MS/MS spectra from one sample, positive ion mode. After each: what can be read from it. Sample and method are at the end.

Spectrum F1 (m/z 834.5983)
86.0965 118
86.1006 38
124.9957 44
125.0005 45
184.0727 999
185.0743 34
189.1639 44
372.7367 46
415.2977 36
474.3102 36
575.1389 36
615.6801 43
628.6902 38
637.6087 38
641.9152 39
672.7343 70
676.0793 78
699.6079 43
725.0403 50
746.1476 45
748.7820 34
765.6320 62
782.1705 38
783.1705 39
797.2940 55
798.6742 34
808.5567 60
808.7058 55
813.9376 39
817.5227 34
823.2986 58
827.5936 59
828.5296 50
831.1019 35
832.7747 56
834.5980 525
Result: Probably PC 40:6, C48H84NO8P, as [M+H]+. The spectrum may be mixed. Retention 11.6 min. Collision energy 15.
Fragment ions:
834.5980 = C48H85NO8P+ (precursor)
189.1639 = C14H21+
184.0727 = C5H15NO4P+
125.0005 = C2H6O4P+
86.0965 = C5H12N+

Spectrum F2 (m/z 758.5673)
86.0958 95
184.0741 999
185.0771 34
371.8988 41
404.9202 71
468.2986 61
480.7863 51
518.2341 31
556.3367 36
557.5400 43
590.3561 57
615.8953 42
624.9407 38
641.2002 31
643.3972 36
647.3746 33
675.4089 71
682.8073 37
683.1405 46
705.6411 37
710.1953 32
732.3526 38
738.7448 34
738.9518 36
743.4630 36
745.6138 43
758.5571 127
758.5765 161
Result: Likely formula C42H80NO8P ([M+H]+, ion C42H81NO8P+). The spectrum may be mixed. Retention 11.6 min. Collision energy 15.
Fragment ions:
758.5765 = C42H81NO8P+ (precursor)
184.0741 = C5H15NO4P+
86.0958 = C5H12N+

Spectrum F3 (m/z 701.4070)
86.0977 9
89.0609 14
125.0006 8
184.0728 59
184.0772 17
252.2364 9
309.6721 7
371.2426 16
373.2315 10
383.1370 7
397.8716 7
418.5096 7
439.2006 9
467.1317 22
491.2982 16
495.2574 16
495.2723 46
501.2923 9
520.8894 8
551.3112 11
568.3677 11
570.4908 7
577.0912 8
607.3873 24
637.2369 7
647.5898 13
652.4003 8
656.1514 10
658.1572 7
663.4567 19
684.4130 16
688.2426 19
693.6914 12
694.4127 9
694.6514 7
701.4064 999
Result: Unknown. Retention 11.9 min. Collision energy 15.

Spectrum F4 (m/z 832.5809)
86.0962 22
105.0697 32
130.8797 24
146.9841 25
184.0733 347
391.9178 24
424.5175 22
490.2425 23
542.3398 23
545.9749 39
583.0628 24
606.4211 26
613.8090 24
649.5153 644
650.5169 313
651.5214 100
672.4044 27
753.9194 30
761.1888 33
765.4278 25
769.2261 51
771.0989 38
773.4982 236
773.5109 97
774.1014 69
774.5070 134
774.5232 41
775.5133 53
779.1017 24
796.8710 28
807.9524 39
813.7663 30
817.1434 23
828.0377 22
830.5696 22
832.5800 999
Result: Tentative composition C46H84NNaO8P+. Likely class: Glycerophospholipids. Retention 11.9 min. Collision energy 15.
Fragment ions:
832.5800 = C46H84NNaO8P+ (precursor)
774.5070 = C42H74NNaO8P+
773.5109 = C43H75NaO8P+
105.0697 = C8H9+

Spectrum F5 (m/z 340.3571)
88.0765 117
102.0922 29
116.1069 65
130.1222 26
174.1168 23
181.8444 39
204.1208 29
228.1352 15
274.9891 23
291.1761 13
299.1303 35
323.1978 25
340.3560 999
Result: Tentative composition C22H46NO+. Retention 11.9 min. Collision energy 15.
Chance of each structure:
Docosanamide, CCCCCCCCCCCCCCCCCCCCCC(N)=O as [M+H]+, p=0.13
N-octadecylbutanamide, CCCCCCCCCCCCCCCCCCNC(=O)CCC as [M+H]+, p=0.05
4-ethyl-4-hexadecylmorpholin-4-ium, CCCCCCCCCCCCCCCC[N+]1(CC)CCOCC1 as [M]+, p=0.03
none of these, p=0.79
Fragment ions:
340.3560 = C22H46NO+ (precursor)
130.1222 = C7H16NO+
116.1069 = C6H14NO+
102.0922 = C5H12NO+
88.0765 = C4H10NO+

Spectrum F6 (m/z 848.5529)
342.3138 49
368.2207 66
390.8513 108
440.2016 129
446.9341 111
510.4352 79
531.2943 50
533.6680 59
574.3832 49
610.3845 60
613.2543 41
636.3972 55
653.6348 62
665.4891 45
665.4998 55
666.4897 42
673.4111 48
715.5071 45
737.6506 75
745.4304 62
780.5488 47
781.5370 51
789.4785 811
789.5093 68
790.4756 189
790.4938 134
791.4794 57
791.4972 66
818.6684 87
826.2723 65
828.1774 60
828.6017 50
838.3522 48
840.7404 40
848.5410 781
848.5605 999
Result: Ion formula C46H84KNO8P+; adduct and structure open. Another ion of the same compound would help confirm this. Retention 12.0 min. Collision energy 15.

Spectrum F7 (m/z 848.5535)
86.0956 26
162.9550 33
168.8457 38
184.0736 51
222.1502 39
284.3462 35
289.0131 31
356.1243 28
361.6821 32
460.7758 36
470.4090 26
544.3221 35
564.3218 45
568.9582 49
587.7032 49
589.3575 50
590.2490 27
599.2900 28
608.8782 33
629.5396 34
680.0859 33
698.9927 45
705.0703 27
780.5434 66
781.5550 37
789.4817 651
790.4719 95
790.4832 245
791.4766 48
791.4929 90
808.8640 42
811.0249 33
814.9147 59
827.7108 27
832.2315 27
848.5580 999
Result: Probably PC 38:4, C46H84NO8P, as [M+K]+. Another ion of the same compound would help confirm this. Retention 12.1 min. Collision energy 15.
Fragment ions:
848.5580 = C46H84KNO8P+ (precursor)
791.4929 = C42H75KNO8P+•
789.4817 = C43H75KO8P+
781.5550 = C43H83KO7P+
564.3218 = C29H52KNO5P+
222.1502 = C13H20NO2+
162.9550 = C2H5KO4P+

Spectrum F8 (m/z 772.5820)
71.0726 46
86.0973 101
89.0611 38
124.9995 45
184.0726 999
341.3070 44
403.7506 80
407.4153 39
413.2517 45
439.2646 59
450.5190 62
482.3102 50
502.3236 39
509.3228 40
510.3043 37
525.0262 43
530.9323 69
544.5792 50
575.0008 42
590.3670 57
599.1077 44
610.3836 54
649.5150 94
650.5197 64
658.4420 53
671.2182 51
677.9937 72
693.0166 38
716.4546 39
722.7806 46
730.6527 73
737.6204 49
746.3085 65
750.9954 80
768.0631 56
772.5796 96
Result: Tentative composition C43H83NO8P+. The spectrum may be mixed. Retention 12.1 min. Collision energy 15.
Fragment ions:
772.5796 = C43H83NO8P+ (precursor)
658.4420 = C35H65NO8P+
650.5197 = C42H68NO4+
649.5150 = C36H74O7P+
544.5792 = C38H74N+
509.3228 = C25H50O8P+
341.3070 = C21H41O3+
184.0726 = C5H15NO4P+
124.9995 = C2H6O4P+
86.0973 = C5H12N+

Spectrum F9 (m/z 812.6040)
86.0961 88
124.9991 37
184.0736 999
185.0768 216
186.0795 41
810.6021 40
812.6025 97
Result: Probably PC 38:4, C46H84NO8P, as [M+H]+. What was isolated is the M+2 isotope of that ion. The spectrum may be mixed. Retention 12.2 min. Collision energy 15.

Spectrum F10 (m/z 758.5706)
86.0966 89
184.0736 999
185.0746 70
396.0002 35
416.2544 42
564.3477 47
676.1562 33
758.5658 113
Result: Likely formula C42H80NO8P ([M+H]+, ion C42H81NO8P+). The spectrum may be mixed. Retention 12.2 min. Collision energy 15.
Fragment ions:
758.5658 = C42H81NO8P+ (precursor)
184.0736 = C5H15NO4P+
86.0966 = C5H12N+

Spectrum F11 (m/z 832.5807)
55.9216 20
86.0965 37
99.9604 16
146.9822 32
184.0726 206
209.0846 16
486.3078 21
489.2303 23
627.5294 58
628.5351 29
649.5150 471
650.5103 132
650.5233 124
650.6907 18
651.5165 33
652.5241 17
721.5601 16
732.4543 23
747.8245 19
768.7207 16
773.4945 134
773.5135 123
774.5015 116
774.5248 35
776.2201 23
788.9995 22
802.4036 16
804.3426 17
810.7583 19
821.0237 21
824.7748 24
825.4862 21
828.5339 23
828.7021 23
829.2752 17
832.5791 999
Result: Tentatively the lipid PC 38:4 (C46H84NO8P, [M+Na]+). Retention 12.2 min. Collision energy 15.
Fragment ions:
832.5791 = C46H84NNaO8P+ (precursor)
774.5015 = C42H74NNaO8P+
773.5135 = C43H75NaO8P+
732.4543 = C39H68NNaO8P+
650.5233 = C37H74NNaO4P+
146.9822 = C2H5NaO4P+
86.0965 = C5H12N+

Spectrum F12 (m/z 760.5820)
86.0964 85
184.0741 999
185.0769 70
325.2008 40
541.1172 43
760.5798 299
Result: Likely formula C42H82NO8P ([M+H]+, ion C42H83NO8P+). This scan alone may not settle the call. The spectrum may be mixed. Retention 12.2 min. Collision energy 15.
Fragment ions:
760.5798 = C42H83NO8P+ (precursor)
325.2008 = C18H29O5+
184.0741 = C5H15NO4P+
86.0964 = C5H12N+

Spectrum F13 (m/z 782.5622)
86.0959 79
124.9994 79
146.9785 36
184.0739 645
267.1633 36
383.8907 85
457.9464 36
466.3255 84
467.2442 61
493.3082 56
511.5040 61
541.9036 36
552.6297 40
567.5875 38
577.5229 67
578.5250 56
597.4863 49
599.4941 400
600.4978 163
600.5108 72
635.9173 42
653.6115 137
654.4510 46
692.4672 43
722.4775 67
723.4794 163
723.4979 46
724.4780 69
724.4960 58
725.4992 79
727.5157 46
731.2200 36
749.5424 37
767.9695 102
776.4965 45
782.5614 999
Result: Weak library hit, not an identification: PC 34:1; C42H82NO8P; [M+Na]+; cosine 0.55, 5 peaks. The spectrum may be mixed. Retention 12.2 min. Collision energy 15.

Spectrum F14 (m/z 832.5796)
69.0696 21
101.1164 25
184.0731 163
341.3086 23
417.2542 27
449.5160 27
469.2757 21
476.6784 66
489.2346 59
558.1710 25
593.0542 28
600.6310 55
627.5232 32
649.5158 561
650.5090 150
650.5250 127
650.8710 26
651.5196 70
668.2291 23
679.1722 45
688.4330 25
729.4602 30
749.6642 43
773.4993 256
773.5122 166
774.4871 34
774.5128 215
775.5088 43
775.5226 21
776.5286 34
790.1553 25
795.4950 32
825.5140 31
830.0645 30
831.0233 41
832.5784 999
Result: Tentatively the lipid PC 38:4 (C46H84NO8P, [M+Na]+). Retention 12.4 min. Collision energy 15.
Fragment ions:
832.5784 = C46H84NNaO8P+ (precursor)
774.5128 = C43H76NaO8P+•
773.5122 = C43H75NaO8P+
688.4330 = C37H64NNaO7P+

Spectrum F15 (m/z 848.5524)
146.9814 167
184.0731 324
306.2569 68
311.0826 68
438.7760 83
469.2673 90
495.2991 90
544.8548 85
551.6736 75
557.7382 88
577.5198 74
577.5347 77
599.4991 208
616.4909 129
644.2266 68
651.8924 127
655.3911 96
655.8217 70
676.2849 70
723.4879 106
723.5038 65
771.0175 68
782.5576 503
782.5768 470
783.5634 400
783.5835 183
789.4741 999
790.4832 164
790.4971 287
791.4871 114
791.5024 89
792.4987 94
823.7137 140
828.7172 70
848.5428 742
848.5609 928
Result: Tentative composition C46H84KNO8P+. Another ion of the same compound would help confirm this. Retention 12.4 min. Collision energy 15.

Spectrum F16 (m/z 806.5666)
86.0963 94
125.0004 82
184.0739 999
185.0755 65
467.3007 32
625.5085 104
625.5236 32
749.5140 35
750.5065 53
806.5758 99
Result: Likely formula C46H80NO8P ([M+H]+, ion C46H81NO8P+). Retention 12.4 min. Collision energy 15.
Fragment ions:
806.5758 = C46H81NO8P+ (precursor)
750.5065 = C42H73NO8P+
184.0739 = C5H15NO4P+
125.0004 = C2H6O4P+
86.0963 = C5H12N+

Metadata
MS platform: Waters SYNAPT G2-S
